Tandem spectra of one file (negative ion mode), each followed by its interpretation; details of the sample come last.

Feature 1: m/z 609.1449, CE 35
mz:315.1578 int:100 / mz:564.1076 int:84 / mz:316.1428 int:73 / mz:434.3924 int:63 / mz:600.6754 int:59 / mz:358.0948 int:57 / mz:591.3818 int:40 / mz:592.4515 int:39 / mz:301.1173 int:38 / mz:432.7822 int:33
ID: Ion formula C27H29O16-; adduct and structure open. Another ion of the same compound would help confirm this. Much of the strong signal is not assigned to this ion. Observed at 45.8 min.

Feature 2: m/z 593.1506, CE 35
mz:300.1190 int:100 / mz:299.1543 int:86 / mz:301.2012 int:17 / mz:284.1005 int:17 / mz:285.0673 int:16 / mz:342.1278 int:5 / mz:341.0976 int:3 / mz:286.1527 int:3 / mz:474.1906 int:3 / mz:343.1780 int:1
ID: Ion formula probably C27H29O15-. Another ion of the same compound would help confirm this. Much of the strong signal is not assigned to this ion. Observed at 46.4 min.

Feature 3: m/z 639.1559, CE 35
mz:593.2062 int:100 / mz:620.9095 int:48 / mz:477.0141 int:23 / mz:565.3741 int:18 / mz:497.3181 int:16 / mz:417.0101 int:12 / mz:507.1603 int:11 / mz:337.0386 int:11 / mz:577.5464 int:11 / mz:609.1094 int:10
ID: Ion formula probably C28H31O17-. Much of the strong signal is not assigned to this ion. Observed at 45.9 min.

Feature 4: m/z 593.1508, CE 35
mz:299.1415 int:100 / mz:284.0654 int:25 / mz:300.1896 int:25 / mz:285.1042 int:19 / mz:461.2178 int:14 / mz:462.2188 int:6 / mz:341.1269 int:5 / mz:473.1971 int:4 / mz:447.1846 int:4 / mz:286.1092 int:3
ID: Ion formula probably C27H29O15-. Another ion of the same compound would help confirm this. Observed at 46.1 min.

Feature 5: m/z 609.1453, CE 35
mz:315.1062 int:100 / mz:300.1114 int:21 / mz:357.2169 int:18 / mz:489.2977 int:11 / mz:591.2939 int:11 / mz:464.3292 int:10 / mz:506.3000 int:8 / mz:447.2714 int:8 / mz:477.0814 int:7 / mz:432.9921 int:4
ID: Ion formula probably C27H29O16-. A better scan would help confirm this. Observed at 46.4 min.

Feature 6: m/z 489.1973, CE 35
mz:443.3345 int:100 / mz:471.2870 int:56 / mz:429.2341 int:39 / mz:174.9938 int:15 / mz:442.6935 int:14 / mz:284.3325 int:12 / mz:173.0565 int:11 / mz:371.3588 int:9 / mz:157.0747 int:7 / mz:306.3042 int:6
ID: Ion formula probably C22H33O12-. Much of the strong signal is not assigned to this ion. Observed at 46.3 min.

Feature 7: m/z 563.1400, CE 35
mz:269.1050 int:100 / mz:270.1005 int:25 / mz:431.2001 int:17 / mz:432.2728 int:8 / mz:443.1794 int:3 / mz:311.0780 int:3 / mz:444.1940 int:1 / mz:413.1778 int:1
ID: Ion formula probably C26H27O14-. A better scan would help confirm this. Observed at 45.9 min.

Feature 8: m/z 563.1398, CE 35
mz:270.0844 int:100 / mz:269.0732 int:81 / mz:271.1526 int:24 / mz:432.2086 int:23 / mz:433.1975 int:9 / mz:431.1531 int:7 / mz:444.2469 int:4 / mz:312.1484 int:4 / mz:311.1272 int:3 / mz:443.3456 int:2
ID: Ion formula probably C26H27O14-. Another ion of the same compound would help confirm this. Much of the strong signal is not assigned to this ion. Observed at 45.7 min.

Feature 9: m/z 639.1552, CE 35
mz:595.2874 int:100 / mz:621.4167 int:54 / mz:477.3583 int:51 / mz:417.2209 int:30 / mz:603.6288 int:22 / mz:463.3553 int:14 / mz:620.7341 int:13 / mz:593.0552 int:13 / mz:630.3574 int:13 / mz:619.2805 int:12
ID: Ion formula probably C28H31O17-. Much of the strong signal is not assigned to this ion. Observed at 46.5 min.

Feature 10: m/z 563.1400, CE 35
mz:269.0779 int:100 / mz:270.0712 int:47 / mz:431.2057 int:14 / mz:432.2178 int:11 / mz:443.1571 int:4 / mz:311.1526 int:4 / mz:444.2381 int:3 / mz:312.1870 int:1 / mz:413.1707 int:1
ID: Ion formula probably C26H27O14-. A better scan would help confirm this. Much of the strong signal is not assigned to this ion. Observed at 46.0 min.

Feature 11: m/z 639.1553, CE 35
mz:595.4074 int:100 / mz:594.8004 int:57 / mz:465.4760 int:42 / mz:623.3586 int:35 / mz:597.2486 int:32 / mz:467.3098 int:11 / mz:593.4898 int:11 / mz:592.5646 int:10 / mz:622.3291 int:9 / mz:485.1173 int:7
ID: Ion formula probably C28H31O17-. Much of the strong signal is not assigned to this ion. Observed at 46.1 min.

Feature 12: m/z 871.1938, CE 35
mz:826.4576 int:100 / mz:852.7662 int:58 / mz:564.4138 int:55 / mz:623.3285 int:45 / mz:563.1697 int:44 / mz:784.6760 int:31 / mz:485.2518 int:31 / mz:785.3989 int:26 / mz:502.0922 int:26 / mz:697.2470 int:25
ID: Ion formula probably C40H39O22-. Much of the strong signal is not assigned to this ion. Observed at 45.8 min.

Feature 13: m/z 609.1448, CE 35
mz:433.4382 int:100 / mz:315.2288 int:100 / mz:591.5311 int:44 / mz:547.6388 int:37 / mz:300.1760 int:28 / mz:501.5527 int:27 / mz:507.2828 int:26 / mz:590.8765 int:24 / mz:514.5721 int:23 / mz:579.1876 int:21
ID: Ion formula C27H29O16-; adduct and structure open. Another ion of the same compound would help confirm this. Much of the strong signal is not assigned to this ion. Observed at 45.8 min.

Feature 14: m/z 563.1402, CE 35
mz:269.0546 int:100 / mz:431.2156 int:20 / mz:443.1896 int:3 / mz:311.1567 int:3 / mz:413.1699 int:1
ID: Ion formula probably C26H27O14-. A better scan would help confirm this. Much of the strong signal is not assigned to this ion. Observed at 46.4 min.

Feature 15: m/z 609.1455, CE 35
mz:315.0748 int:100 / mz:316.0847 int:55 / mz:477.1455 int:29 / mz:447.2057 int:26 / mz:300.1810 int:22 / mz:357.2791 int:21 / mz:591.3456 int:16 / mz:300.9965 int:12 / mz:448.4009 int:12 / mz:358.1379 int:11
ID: Ion formula C27H29O16-; adduct and structure open. A better scan would help confirm this. Much of the strong signal is not assigned to this ion. Observed at 46.4 min.

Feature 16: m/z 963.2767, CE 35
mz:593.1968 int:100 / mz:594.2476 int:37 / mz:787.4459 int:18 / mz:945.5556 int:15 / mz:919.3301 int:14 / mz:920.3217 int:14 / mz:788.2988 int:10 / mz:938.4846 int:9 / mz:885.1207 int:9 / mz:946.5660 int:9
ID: Ion formula probably C44H51O24-. Observed at 46.2 min.

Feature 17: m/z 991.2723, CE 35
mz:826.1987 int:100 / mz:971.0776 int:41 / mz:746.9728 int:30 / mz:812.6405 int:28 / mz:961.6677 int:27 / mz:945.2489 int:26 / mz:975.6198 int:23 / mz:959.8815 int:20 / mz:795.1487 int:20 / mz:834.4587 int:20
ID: Likely formula C43H48O23 ([M+CH3COO]-, ion C45H51O25-). Much of the strong signal is not assigned to this ion. Observed at 45.7 min.

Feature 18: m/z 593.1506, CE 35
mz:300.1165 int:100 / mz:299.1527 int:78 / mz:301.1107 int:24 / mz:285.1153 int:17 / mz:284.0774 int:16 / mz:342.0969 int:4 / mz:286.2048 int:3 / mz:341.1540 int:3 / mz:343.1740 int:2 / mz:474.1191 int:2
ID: Ion formula probably C27H29O15-. Another ion of the same compound would help confirm this. Observed at 46.4 min.

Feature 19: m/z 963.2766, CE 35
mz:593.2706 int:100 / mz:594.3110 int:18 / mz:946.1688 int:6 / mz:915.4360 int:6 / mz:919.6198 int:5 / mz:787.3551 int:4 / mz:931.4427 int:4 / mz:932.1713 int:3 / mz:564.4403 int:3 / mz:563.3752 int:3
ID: Ion formula probably C44H51O24-. Estimated probability 0.80. Observed at 46.2 min.
Peaks:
  593.2706 C41H37O4-

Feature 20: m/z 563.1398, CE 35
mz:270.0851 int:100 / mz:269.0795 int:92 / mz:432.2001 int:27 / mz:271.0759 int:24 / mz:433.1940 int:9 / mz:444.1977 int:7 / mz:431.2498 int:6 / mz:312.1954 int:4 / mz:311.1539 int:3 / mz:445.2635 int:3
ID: Ion formula probably C26H27O14-. Another ion of the same compound would help confirm this. Much of the strong signal is not assigned to this ion. Observed at 45.7 min.

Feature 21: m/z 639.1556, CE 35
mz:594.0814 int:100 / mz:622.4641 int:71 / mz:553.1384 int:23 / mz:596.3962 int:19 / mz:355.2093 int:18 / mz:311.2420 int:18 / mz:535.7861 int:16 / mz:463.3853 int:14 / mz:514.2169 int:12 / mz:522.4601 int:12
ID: Ion formula probably C28H31O17-. A better scan would help confirm this. Much of the strong signal is not assigned to this ion. Observed at 46.0 min.

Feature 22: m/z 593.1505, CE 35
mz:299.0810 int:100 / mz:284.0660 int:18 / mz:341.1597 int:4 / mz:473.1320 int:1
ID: Ion formula probably C27H29O15-. Another ion of the same compound would help confirm this. Much of the strong signal is not assigned to this ion. Observed at 46.5 min.

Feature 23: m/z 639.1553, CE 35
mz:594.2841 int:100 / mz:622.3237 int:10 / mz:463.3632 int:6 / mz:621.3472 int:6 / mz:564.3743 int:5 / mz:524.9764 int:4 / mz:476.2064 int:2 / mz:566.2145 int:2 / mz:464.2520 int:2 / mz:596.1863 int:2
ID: Ion formula probably C28H31O17-. A better scan would help confirm this. Much of the strong signal is not assigned to this ion. Observed at 46.0 min.

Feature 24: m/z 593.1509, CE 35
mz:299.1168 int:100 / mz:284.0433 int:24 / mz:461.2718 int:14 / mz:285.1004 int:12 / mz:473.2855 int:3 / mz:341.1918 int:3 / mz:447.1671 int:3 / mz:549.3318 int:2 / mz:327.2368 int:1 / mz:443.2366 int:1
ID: Ion formula probably C27H29O15-. Another ion of the same compound would help confirm this. Much of the strong signal is not assigned to this ion. Observed at 46.0 min.

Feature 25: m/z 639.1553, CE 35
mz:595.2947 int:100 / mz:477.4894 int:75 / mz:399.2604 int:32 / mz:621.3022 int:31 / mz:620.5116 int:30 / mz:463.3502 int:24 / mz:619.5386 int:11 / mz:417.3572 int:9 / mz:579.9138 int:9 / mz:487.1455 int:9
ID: Ion formula probably C28H31O17-. Much of the strong signal is not assigned to this ion. Observed at 46.5 min.

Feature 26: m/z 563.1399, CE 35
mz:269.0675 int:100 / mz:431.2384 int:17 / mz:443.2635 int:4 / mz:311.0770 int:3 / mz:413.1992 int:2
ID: Ion formula probably C26H27O14-. Another ion of the same compound would help confirm this. Estimated probability 0.86. Observed at 45.8 min.
Peaks:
  269.0675 C12H13O7-

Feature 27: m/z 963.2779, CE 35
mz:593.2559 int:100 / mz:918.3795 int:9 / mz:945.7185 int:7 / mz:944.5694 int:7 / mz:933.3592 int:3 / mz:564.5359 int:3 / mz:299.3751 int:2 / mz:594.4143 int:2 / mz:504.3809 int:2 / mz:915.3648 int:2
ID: Ion formula probably C44H51O24-. Estimated probability 0.78. Observed at 46.1 min.
Peaks:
  593.2559 C37H37O7-

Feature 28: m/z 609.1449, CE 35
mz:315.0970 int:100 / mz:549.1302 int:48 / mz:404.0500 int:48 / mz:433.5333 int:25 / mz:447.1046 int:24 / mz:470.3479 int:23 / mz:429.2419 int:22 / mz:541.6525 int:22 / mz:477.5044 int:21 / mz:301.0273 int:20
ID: Ion formula probably C27H29O16-. Another ion of the same compound would help confirm this. Much of the strong signal is not assigned to this ion. Observed at 45.8 min.

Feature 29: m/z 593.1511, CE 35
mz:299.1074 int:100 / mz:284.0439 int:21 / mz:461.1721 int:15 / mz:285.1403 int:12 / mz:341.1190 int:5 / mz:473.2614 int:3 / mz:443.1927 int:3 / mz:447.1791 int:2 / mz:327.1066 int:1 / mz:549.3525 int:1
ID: Ion formula probably C27H29O15-. Another ion of the same compound would help confirm this. Estimated probability 0.78. Observed at 46.0 min.
Peaks:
  299.1074 C21H15O2-

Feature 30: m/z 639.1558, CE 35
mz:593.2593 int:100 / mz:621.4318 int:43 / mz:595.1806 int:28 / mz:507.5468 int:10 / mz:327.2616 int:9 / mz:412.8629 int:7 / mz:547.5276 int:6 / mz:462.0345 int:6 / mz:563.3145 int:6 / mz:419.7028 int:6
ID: Ion formula probably C28H31O17-. Much of the strong signal is not assigned to this ion. Observed at 46.0 min.

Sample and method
Listed for the study as a whole: Petroselinum crispum, blank sample
Acquired on: LTQ-FT (Thermo Fisher Scientific)
Run details: treatment: cultivation shelf grown; organism: Petroselinum crispum; cultivar: Paramount; tissue: shoot
Study: LC-MS analysis of parsley
Accession: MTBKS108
